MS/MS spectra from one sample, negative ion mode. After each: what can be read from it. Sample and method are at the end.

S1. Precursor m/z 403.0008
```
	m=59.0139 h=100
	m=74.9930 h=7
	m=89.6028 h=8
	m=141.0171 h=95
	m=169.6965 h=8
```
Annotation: Likely salt cluster ion: C10H15O10Na3K-. A better scan would help confirm this. Confidence 0.95. Retention 542 s. Collision energy 77.

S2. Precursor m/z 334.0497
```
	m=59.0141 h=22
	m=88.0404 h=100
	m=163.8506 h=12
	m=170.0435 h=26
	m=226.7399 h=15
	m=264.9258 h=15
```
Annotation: No annotation. Retention 542 s. Collision energy 77.

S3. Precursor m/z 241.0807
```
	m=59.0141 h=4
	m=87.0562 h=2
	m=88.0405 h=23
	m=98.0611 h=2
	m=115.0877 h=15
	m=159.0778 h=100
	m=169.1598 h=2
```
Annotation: No annotation. Retention 542 s. Collision energy 77.

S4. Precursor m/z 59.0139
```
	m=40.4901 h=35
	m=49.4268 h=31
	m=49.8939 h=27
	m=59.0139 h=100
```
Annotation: Ion formula C2H3O2-; adduct and structure open. A better scan would help confirm this. Retention 543 s. Collision energy 77.

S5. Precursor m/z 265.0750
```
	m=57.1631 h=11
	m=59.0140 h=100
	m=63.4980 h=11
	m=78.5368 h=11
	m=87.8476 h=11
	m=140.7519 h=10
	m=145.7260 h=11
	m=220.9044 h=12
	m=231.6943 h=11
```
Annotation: Ion formula C10H17O6S-; adduct and structure open. A better scan would help confirm this. Confidence 0.91. Retention 543 s. Collision energy 77.
Peak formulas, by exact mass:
  59.0140 = C2H3O2-

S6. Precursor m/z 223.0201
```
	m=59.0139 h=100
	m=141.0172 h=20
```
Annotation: Likely salt cluster ion: C6H9O6Na2-. Confidence 0.97. Retention 544 s. Collision energy 77.

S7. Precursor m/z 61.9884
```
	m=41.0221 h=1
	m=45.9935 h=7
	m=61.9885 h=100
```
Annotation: Ion formula NO3-; adduct and structure open. Possibly formed in the source. Retention 544 s. Collision energy 77.

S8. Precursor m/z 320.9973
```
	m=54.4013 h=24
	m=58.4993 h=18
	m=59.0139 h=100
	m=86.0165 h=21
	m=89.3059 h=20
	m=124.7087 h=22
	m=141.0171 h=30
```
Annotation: Likely salt cluster ion: C8H12O8Na2K-. A better scan would help confirm this. Confidence 0.95. Retention 544 s. Collision energy 77.

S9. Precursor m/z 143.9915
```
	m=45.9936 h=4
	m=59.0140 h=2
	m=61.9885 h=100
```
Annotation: Likely salt cluster ion: C2H3NO5Na-. Confidence 0.97. Retention 546 s. Collision energy 77.

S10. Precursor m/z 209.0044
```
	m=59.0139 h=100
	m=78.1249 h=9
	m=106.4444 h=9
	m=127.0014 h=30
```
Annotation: Likely salt cluster ion: C5H7O6Na2-. Confidence 0.97. Retention 546 s. Collision energy 77.

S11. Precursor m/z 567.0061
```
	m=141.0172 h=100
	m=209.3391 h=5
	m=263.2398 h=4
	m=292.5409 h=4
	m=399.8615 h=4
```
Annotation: Likely salt cluster ion: C12H21O16PNa5-. A better scan would help confirm this. Confidence 0.74. Retention 546 s. Collision energy 77.

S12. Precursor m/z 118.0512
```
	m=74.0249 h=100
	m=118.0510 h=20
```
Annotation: Ion C4H8NO3-, likely [M-H]- of C4H9NO3; structure open. A better scan would help confirm this. Confidence 0.92. Retention 547 s. Collision energy 77.
Peak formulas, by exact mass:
  118.0510 = C4H8NO3- (precursor)
  74.0249 = C2H4NO2-
Ranked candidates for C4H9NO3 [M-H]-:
  threonine, CC(O)C(N)C(=O)O 0.32
  O-methylserine, COCC(N)C(=O)O 0.06
  2-hydroxy-N-(1-hydroxyethyl)acetamide, CC(O)NC(=O)CO 0.03
  none of these 0.59

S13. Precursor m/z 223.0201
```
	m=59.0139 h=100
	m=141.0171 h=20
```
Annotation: Likely salt cluster ion: C6H9O6Na2-. Confidence 0.97. Retention 547 s. Collision energy 77.

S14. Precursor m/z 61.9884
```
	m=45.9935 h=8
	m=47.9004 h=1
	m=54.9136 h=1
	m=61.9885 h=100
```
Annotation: Ion formula NO3-; adduct and structure open. Possibly formed in the source. Retention 548 s. Collision energy 77.

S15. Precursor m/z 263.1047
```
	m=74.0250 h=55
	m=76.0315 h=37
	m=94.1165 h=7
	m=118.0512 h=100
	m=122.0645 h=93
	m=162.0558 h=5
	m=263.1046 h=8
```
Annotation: Unknown. Retention 548 s. Collision energy 77.

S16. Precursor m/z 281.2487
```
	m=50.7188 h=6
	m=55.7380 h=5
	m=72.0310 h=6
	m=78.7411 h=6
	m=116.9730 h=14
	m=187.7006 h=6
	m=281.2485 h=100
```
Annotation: Ion formula C18H33O2-; adduct and structure open. A better scan would help confirm this. Retention 548 s. Collision energy 77.

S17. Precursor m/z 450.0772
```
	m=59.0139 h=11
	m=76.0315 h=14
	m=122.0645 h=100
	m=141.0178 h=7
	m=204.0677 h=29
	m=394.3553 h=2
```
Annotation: Candidate ion formulas, none certain: C25H15F3NO2S- (73% of fragment height). Retention 550 s. Collision energy 77.

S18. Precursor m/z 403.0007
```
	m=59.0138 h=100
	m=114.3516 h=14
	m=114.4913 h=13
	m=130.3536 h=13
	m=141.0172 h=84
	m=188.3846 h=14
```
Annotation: Likely salt cluster ion: C8H15O12PNa3-. Confidence 0.97. Retention 550 s. Collision energy 77.

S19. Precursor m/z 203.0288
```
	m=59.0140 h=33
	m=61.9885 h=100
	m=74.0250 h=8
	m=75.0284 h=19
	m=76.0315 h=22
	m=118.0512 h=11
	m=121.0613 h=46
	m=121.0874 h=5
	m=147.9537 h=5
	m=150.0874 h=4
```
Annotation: Not annotated. Retention 550 s. Collision energy 77.

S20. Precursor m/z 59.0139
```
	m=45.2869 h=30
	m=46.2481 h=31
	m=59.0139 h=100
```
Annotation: Ion formula C2H3O2-; adduct and structure open. A better scan would help confirm this. Retention 550 s. Collision energy 77.

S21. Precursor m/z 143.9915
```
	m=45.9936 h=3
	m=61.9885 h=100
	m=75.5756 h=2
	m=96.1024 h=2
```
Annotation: Likely salt cluster ion: C2H3NO5Na-. A better scan would help confirm this. Confidence 0.95. Retention 550 s. Collision energy 77.

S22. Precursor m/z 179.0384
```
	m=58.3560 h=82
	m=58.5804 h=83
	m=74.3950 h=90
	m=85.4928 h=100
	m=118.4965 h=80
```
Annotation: Ion formula C6H11O4S-; adduct and structure open. A better scan would help confirm this. Some main peaks are unassigned, so the spectrum may be mixed. Retention 550 s. Collision energy 77.

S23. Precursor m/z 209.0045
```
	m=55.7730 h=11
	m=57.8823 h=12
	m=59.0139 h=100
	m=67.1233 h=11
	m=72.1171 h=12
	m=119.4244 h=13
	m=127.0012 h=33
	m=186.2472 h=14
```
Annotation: Likely salt cluster ion: C5H7O6Na2-. Confidence 0.97. Retention 550 s. Collision energy 77.

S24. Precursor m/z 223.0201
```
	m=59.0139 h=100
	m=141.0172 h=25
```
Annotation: Likely salt cluster ion: C6H9O6Na2-. Confidence 0.97. Retention 551 s. Collision energy 77.

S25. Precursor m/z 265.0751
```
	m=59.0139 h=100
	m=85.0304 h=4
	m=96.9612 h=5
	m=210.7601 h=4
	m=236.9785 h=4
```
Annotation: Ion formula probably C10H17O6S-. A better scan would help confirm this. Confidence 0.89. Retention 551 s. Collision energy 77.
Peak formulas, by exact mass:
  96.9612 = HO4S-
  85.0304 = C4H5O2-
  59.0139 = C2H3O2-

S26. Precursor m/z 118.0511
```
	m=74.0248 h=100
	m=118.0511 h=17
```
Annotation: Ion C4H8NO3-, likely [M-H]- of C4H9NO3; structure open. A better scan would help confirm this. Confidence 0.91. Retention 551 s. Collision energy 77.
Peak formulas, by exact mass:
  118.0511 = C4H8NO3- (precursor)
  74.0248 = C2H4NO2-
Ranked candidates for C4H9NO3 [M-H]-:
  threonine, CC(O)C(N)C(=O)O 0.32
  O-methylserine, COCC(N)C(=O)O 0.05
  none of these 0.63

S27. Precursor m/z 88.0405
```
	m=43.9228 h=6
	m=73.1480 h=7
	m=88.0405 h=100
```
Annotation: Ion formula C3H6NO2-; adduct and structure open. A better scan would help confirm this. Retention 551 s. Collision energy 77.

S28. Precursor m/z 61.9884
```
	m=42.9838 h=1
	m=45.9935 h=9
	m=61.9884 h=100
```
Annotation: Ion formula NO3-; adduct and structure open. Possibly formed in the source. Retention 552 s. Collision energy 77.

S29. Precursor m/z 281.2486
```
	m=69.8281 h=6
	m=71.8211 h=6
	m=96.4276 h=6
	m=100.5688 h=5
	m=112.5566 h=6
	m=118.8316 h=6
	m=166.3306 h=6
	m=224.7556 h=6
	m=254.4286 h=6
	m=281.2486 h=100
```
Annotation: Ion formula C18H33O2-; adduct and structure open. A better scan would help confirm this. Retention 552 s. Collision energy 77.

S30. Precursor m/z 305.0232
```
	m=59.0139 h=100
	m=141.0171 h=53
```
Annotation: Likely salt cluster ion: C8H12O8Na3-. Confidence 0.97. Retention 552 s. Collision energy 77.

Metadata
Organism: Escherichia coli
Acquired on: Thermo Orbitrap Exploris 240
Sample: material: bacterial cell pellet; strain: clinical isolate; time: 2 h; dose: 4x MIC
Data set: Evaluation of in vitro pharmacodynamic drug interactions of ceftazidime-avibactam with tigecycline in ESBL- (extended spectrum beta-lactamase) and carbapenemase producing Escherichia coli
